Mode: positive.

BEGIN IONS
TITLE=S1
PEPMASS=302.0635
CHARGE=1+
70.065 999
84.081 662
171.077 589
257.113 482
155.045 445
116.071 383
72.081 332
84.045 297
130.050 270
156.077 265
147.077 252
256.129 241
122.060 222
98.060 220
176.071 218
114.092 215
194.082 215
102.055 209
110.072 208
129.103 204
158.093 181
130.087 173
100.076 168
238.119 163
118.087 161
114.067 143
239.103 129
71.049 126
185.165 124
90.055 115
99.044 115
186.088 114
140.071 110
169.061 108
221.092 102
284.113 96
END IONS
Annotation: By mass alone: 171.077 C7H11N2O3+, 169.061 C7H9N2O3+, 158.093 C6H12N3O2+, 156.077 C6H10N3O2+, 155.045 C6H7N2O3+, 147.077 C5H11N2O3+, 140.071 C7H10NO2+, 130.087 C6H12NO2+, 130.050 C5H8NO3+, 122.060 C7H8NO+, 118.087 C5H12NO2+, 116.071 C5H10NO2+, 114.092 C6H12NO+, 114.067 C4H8N3O+, 110.072 C5H8N3+, 102.055 C4H8NO2+, 100.076 C5H10NO+, 99.044 C5H7O2+, 98.060 C5H8NO+, 90.055 C3H8NO2+, 84.081 C5H10N+, 84.045 C4H6NO+, 72.081 C4H10N+, 71.049 C4H7O+, 70.065 C4H8N+. Candidate ion formulas, none certain: C11H16N3O3S2+ (90% of fragment height). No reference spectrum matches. Retention 0.3 min.

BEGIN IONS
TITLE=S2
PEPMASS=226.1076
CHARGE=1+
226.108 999 C11H16NO4+ (precursor)
84.081 305 C5H10N+
209.129 235
96.044 196 C5H6NO+
112.051 167
100.112 151
114.066 125
70.065 122 C4H8N+
110.060 119 C6H8NO+
208.097 117 C11H14NO3+ loss of H2O
116.071 106 C5H10NO2+
84.045 83 C4H6NO+
72.081 78 C4H10N+
83.061 60
125.071 55
180.102 55 C10H14NO2+ loss of CH2O2
110.072 55
130.087 50 C6H12NO2+ loss of C5H4O2
126.055 50 C6H8NO2+
169.097 49
137.046 48
85.065 48 C5H9O+
136.076 48 C8H10NO+ loss of C3H6O3
71.049 47 C4H7O+
209.165 47
97.028 46 C5H5O2+
210.076 43 C10H12NO4+ loss of CH4
86.097 42 C5H12N+
85.029 42 C4H5O2+
111.044 41 C6H7O2+
166.098 41
130.050 39 C5H8NO3+ loss of C6H8O
156.077 38
181.098 38
209.092 38
108.045 35 C6H6NO+
END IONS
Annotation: Ion C11H16NO4+, likely [M+H]+ of C11H15NO4; structure open. Estimated probability 0.75. Retention 0.3 min.

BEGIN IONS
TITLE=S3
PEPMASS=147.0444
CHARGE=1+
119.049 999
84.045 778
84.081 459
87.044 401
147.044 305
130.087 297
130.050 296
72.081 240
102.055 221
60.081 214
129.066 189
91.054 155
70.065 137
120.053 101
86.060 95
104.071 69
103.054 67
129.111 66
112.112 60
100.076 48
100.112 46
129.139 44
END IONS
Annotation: Neutral losses: CO to 119.049. By mass alone: 103.054 C8H7+, 91.054 C7H7+, 86.060 C4H8NO+, 84.081 C5H10N+, 84.045 C4H6NO+, 72.081 C4H10N+, 70.065 C4H8N+. No formula scored well. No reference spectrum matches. Retention 0.3 min.

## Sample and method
Source: Homo sapiens
Mass spectrometer: Q Exactive
Preparation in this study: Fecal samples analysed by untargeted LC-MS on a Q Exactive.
Material: feces
Clinical group: inflammatory bowel disease
Data set: IBD Stool Samples Metabolomics
Repository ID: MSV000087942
